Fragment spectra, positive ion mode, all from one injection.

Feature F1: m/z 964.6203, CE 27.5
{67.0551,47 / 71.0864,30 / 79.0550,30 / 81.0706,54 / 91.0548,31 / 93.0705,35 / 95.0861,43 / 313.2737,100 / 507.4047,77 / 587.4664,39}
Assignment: Small ions: 95.0861 C7H11+, 93.0705 C7H9+, 91.0548 C7H7+. Commonly read as 91.0548 (benzyl or tropylium), though other structures fit.

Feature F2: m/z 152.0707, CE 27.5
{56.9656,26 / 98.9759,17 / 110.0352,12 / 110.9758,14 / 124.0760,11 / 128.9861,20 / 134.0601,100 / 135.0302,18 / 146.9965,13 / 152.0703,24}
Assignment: Ion C8H10NO2+, likely [M+H]+ of C8H9NO2; structure open.

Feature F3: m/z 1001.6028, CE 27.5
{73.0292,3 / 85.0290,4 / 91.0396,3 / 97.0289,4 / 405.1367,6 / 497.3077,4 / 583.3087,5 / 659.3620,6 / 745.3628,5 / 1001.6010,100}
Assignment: Small ions: 97.0289 C5H5O2+, 91.0396 C3H7O3+, 85.0290 C4H5O2+.

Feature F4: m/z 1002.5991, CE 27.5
{79.0549,85 = C6H7+ / 81.0706,94 = C6H9+ / 91.0548,100 = C7H7+ / 93.0704,88 = C7H9+ / 95.0861,70 = C7H11+ / 105.0704,94 = C8H9+ / 119.0859,60 = C9H11+ / 131.0856,55 = C10H11+ / 133.1014,54 = C10H13+ / 609.4514,56 = C39H61O5+}
Assignment: Best ion formula, uncertain: C51H88NO18+. (p = 0.63).

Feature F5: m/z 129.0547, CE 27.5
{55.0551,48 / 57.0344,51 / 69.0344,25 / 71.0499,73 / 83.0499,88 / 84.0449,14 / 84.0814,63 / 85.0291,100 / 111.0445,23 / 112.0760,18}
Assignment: Neutral losses: H2O to 111.0445, CH2O2 to 83.0499, C2H4O2 to 69.0344, C2H2O3 to 55.0551. Small ions: 111.0445 C6H7O2+, 84.0449 C4H6NO+.

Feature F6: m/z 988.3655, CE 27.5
{85.0291,59 = C4H5O2+ / 97.0289,33 = C5H5O2+ / 99.0445,41 = C5H7O2+ / 103.0394,67 = C4H7O3+ / 127.0391,100 = C6H7O3+ / 137.0598,46 = C8H9O2+ / 145.0496,57 = C6H9O4+ / 163.0602,55 = C6H11O5+ / 175.0755,51 = C11H11O2+ / 341.1384,25 = C20H21O5+}
Assignment: Best ion formula, uncertain: C44H62NO24+. (p = 0.88).

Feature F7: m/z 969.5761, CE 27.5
{81.0705,3 = C6H9+ / 85.0290,4 = C4H5O2+ / 91.0397,3 = C3H7O3+ / 97.0289,4 = C5H5O2+ / 405.1378,5 = C15H26NaO11+ / 497.3073,4 = C34H41O3+ / 551.2812,5 / 659.3618,4 = C31H56NaO13+ / 713.3349,4 = C33H54NaO15+ / 969.5756,100 = precursor}
Assignment: Ion C49H86NaO17+, likely [M+Na]+ of C49H86O17; structure open. (p = 0.77).

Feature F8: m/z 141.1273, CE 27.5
{55.0550,5 = C4H7+ (C5H10O lost) / 67.0550,10 = C5H7+ (C4H10O lost) / 71.0500,67 = C4H7O+ (C5H10 lost) / 71.0863,100 = C5H11+ (C4H6O lost) / 79.0550,4 / 81.0705,23 = C6H9+ (C3H8O lost) / 95.0860,5 = C7H11+ (C2H6O lost) / 99.0810,31 = C6H11O+ (C3H6 lost) / 141.1275,28 = precursor}
Assignment: Ion C9H17O+, likely [M+H]+ of C9H16O; structure open. (p = 0.75).
Structure candidates for C9H16O [M+H]+, most likely first: 1-Nonen-4-one, C=CCC(=O)CCCCC 0.12; not listed 0.88

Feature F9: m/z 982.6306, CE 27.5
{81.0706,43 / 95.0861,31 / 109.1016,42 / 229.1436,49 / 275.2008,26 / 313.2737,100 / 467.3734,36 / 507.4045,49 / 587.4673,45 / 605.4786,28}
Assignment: Small ions: 109.1016 C8H13+, 95.0861 C7H11+.

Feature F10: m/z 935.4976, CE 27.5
{71.0499,1 = C4H7O+ / 81.0705,1 = C6H9+ / 85.0291,3 = C4H5O2+ / 95.0861,1 = C7H11+ / 119.0860,1 = C9H11+ / 167.0710,1 = C9H11O3+ / 185.0422,5 = C6H10NaO5+ / 319.1018,2 / 773.4453,9 = C41H66NaO12+ / 935.4971,100 = precursor}
Assignment: Tentatively Latifoloside A, CC1OC(OC2C(OC3CCC4(C)C(CCC5(C)C4CC=C4C6C(C(=O)OC7OC(CO)C(O)C(O)C7O)(CCC(C)C6(C)O)CCC45C)C3(C)C)OCC(O)C2O)C(O)C(O)C1O or a related isomer (C47H76O17, [M+Na]+). Class: Prenol lipids. (p = 0.51).
Structure candidates for C47H76O17 [M+Na]+, most likely first: CC1OC(OC2CCC3(C)C(CCC4(C)C3CC=C3C5CC(C)(C)CCC5(C(=O)OC5OC(CO)C(O)C(O)C5O)CCC34C)C2(C)CO)C(O)C(OC2OCC(O)C(O)C2O)C1O 0.29; Latifoloside A, CC1OC(OC2C(OC3CCC4(C)C(CCC5(C)C4CC=C4C6C(C(=O)OC7OC(CO)C(O)C(O)C7O)(CCC(C)C6(C)O)CCC45C)C3(C)C)OCC(O)C2O)C(O)C(O)C1O 0.07; CC1OC(OC2C(OC3CCC4(C)C(CCC5(C)C4CC=C4C6CC(C)(C)CCC6(C(=O)OC6OC(CO)C(O)C(O)C6O)CCC45C)C3(C)CO)OCC(O)C2O)C(O)C(O)C1O 0.04; not listed 0.60

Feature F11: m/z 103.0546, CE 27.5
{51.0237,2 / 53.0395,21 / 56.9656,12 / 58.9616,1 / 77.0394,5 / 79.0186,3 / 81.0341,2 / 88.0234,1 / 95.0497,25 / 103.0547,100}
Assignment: Best ion formula, uncertain: C8H7+. The call may need more than this one scan.

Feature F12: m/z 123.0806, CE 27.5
{55.0551,25 = C4H7+ (C4H4O lost) / 67.0551,100 = C5H7+ (C3H4O lost) / 79.0549,25 = C6H7+ (C2H4O lost) / 80.0502,21 / 81.0706,97 = C6H9+ (C2H2O lost) / 95.0497,97 = C6H7O+ (C2H4 lost) / 95.0861,100 = C7H11+ (CO lost) / 100.0249,30 / 108.0573,25 = C7H8O+• / 123.0807,77 = precursor}
Assignment: Ion C8H11O+, likely [M+H]+ of C8H10O; structure open. (p = 0.74).

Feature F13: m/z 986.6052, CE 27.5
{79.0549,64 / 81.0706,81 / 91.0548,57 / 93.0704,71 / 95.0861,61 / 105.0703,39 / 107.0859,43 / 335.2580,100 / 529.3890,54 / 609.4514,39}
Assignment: Small ions: 107.0859 C8H11+, 105.0703 C8H9+, 95.0861 C7H11+, 93.0704 C7H9+, 91.0548 C7H7+. Commonly read as 91.0548 (benzyl or tropylium), though other structures fit.

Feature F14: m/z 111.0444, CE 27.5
{53.0395,2 / 55.0187,2 = C3H3O+ (C3H4O lost) / 55.0551,48 = C4H7+ (C2O2 lost) / 65.0395,5 = C5H5+ (CH2O2 lost) / 83.0499,30 = C5H7O+ (CO lost) / 111.0445,100 = precursor}
Assignment: Best ion formula, uncertain: C6H7O2+. The call may need more than this one scan. (p = 0.62).

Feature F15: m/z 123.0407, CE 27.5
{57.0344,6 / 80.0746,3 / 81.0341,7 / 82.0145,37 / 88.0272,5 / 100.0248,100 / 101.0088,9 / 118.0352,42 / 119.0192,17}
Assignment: Probably not a sample metabolite as such: magnesium adduct ion, MgC4H7N2O+. (p = 0.82).

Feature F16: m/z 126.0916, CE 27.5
{55.0551,30 = C4H7+ (C3H5NO lost) / 79.0549,14 = C6H7+ (CH5NO lost) / 81.0706,40 = C6H9+ (CH3NO lost) / 83.0862,10 = C6H11+ (HNCO lost) / 97.0528,23 / 98.0607,16 = C5H8NO+ (C2H4 lost) / 98.0969,14 = C6H12N+ (CO lost) / 108.0812,18 = C7H10N+ (H2O lost) / 109.0652,31 = C7H9O+ (NH3 lost) / 126.0915,100 = precursor}
Assignment: Ion C7H12NO+, likely [M+H]+ of C7H11NO; structure open. (p = 0.85).
Structure candidates for C7H11NO [M+H]+, most likely first: 4-ethyl-3-methyl-1,2-dihydropyrrol-5-one, CCC1=C(C)CNC1=O 0.16; 4-propyl-1,2-dihydropyrrol-5-one, CCCC1=CCNC1=O 0.08; not listed 0.76

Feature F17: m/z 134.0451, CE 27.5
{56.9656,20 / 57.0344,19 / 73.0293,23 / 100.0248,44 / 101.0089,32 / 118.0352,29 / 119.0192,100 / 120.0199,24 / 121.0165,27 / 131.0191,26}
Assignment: Unassigned.

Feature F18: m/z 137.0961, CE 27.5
{67.0551,31 = C5H7+ (C4H6O lost) / 81.0706,17 = C6H9+ (C3H4O lost) / 91.0548,13 = C7H7+ (C2H6O lost) / 95.0861,16 = C7H11+ (C2H2O lost) / 107.0496,23 = C7H7O+ (C2H6 lost) / 109.1016,33 = C8H13+ (CO lost) / 119.0859,17 = C9H11+ (H2O lost) / 122.0367,16 / 122.0729,100 = C8H10O+• / 137.0962,88 = precursor}
Assignment: Ion C9H13O+, likely [M+H]+ of C9H12O; structure open. (p = 0.89).
Structure candidates for C9H12O [M+H]+, most likely first: 2,4,4-trimethylcyclohexa-2,5-dien-1-one, CC1=CC(C)(C)C=CC1=O 0.22; 2,3,6-Trimethylphenol, Cc1ccc(C)c(O)c1C 0.15; 2,3,5-trimethylphenol, Cc1cc(C)c(C)c(O)c1 0.09; 2,3,4-trimethylcyclohexa-2,5-dien-1-one, CC1=C(C)C(C)C=CC1=O 0.06; 3,4,5-trimethylphenol, Cc1cc(O)cc(C)c1C 0.06; not listed 0.42

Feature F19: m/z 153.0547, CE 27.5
{65.0395,68 = C5H5+ (C3H4O3 lost) / 79.0550,54 = C6H7+ (C2H2O3 lost) / 81.0706,77 = C6H9+ (C2O3 lost) / 93.0704,64 / 95.0497,46 = C6H7O+ (C2H2O2 lost) / 107.0496,75 = C7H7O+ (CH2O2 lost) / 107.0860,66 / 111.0445,89 = C6H7O2+ (C2H2O lost) / 125.0601,58 = C7H9O2+ (CO lost) / 153.0548,100 = precursor}
Assignment: Ion C8H9O3+, likely [M+H]+ of C8H8O3; structure open. (p = 0.77).

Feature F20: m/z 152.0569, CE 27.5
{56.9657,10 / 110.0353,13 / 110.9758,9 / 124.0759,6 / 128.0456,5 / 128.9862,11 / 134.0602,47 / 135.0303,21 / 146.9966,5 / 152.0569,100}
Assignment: Best ion formula, uncertain: C5H6N5O+.

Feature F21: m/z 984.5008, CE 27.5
{71.0499,6 = C4H7O+ / 81.0706,10 = C6H9+ / 85.0290,10 = C4H5O2+ / 93.0704,7 = C7H9+ / 97.0288,7 = C5H5O2+ / 107.0860,7 = C8H11+ / 135.1170,15 = C10H15+ / 153.1275,100 = C10H17O+ / 209.1536,7 = C13H21O2+ / 482.2593,11 = C21H40NO11+}
Assignment: Best ion formula, uncertain: C45H78NO22+. (p = 0.57).

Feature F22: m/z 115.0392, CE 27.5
{53.0395,43 = C4H5+ (CH2O3 lost) / 55.0187,18 = C3H3O+ (C2H4O2 lost) / 57.0345,11 = C3H5O+ (C2H2O2 lost) / 59.0500,11 = C3H7O+ (C2O2 lost) / 69.0343,100 = C4H5O+ (CH2O2 lost) / 71.0136,24 = C3H3O2+ (C2H4O lost) / 73.0292,90 = C3H5O2+ (C2H2O lost) / 85.0291,60 = C4H5O2+ (CH2O lost) / 97.0290,83 = C5H5O2+ (H2O lost) / 115.0394,60 = precursor}
Assignment: Ion C5H7O3+, likely [M+H]+ of C5H6O3; structure open. (p = 0.89).
Structure candidates for C5H6O3 [M+H]+, most likely first: CC1=C(O)C(=O)CO1 0.19; 3,4-dihydrodioxepin-5-one, O=C1C=COOCC1 0.10; 2H-pyran-4,5-diol, OC1=CCOC=C1O 0.05; 2,7-dioxabicyclo[4.1.0]heptan-5-one, O=C1CCOC2OC12 0.05; not listed 0.61

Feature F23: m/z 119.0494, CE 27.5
{55.0551,6 / 65.0394,18 = C5H5+ (C3H2O lost) / 91.0548,100 = C7H7+ (CO lost) / 119.0495,28 = precursor}
Assignment: The ion is C8H7O+. (p = 1.00).
Structure candidates, most likely first: Phenylacetic acid, O=C(O)Cc1ccccc1 as [M+H-H2O]+ 0.30; 4-ethenylidenecyclohexa-2,5-dien-1-one, C=C=C1C=CC(=O)C=C1 as [M+H]+ 0.04; not listed 0.66

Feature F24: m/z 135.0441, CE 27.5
{53.0395,6 = C4H5+ (C4H2O2 lost) / 63.0237,5 = C5H3+ (C3H4O2 lost) / 79.0549,22 = C6H7+ (C2O2 lost) / 89.0392,100 = C7H5+ (CH2O2 lost) / 91.0548,4 = C7H7+ (CO2 lost) / 95.0495,7 / 107.0496,19 = C7H7O+ (CO lost) / 107.0859,6 / 117.0339,35 = C8H5O+ (H2O lost) / 135.0442,63 = precursor}
Assignment: Ion C8H7O2+, likely [M+H]+ of C8H6O2; structure open. (p = 0.80).
Structure candidates for C8H6O2 [M+H]+, most likely first: Phthalide, O=C1OCc2ccccc21 0.05; cycloocta-2,5,7-triene-1,4-dione, O=c1ccccc(=O)cc1 0.05; 4H-1-benzofuran-2-one, O=C1C=C2CC=CC=C2O1 0.04; Phthalaldehyde, O=Cc1ccccc1C=O 0.03; not listed 0.83

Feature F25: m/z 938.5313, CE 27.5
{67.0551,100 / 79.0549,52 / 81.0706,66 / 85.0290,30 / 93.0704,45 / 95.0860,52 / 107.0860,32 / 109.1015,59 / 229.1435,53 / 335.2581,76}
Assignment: Small ions: 109.1015 C8H13+, 107.0860 C8H11+, 95.0860 C7H11+, 93.0704 C7H9+, 85.0290 C4H5O2+.

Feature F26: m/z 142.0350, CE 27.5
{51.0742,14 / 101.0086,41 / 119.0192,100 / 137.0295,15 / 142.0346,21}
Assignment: Probably not a sample metabolite as such: magnesium adduct ion, MgC4H8NO3+. (p = 0.95).

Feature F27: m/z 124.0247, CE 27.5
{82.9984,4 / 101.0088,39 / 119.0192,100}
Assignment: Probably not a sample metabolite as such: magnesium adduct ion, MgC4H6NO2+. (p = 0.91).

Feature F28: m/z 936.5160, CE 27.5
{67.0551,69 = C5H7+ / 79.0549,79 = C6H7+ / 81.0342,72 = C5H5O+ / 81.0706,95 = C6H9+ / 91.0548,100 = C7H7+ / 93.0704,71 = C7H9+ / 105.0703,89 = C8H9+ / 119.0858,69 = C9H11+ / 211.1327,68 = C12H19O3+ / 285.1696,65 = C15H25O5+}
Assignment: Best ion formula, uncertain: C45H78NO19+. (p = 0.63).

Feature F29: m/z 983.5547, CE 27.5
{73.0292,2 = C3H5O2+ / 85.0290,4 = C4H5O2+ / 97.0288,4 = C5H5O2+ / 347.0952,2 = C12H20NaO10+ / 405.1360,5 / 497.3092,4 = C25H46NaO8+ / 565.2625,3 = C27H42NaO11+ / 659.3599,5 / 727.3152,3 = C33H52NaO16+ / 983.5547,100 = precursor}
Assignment: Best ion formula, uncertain: C49H84NaO18+. (p = 0.58).

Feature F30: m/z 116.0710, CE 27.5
{55.0188,29 = C3H3O+ (C2H7NO lost) / 56.0504,20 = C3H6N+ (C2H4O2 lost) / 56.9657,18 / 70.0660,100 = C4H8N+ (CH2O2 lost) / 74.9383,12 / 84.0451,19 = C4H6NO+ (CH4O lost) / 95.0134,9 / 98.0606,36 = C5H8NO+ (H2O lost) / 100.0249,9 / 116.0710,62 = precursor}
Assignment: Best ion formula, uncertain: C5H10NO2+. The call may need more than this one scan. (p = 0.76).

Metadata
Organism listed for the study: Ilex latifolia
Acquired on: Q Exactive
Dataset: Reference metabolome of Ilex latifolia, several tissues, redundant spectra removed
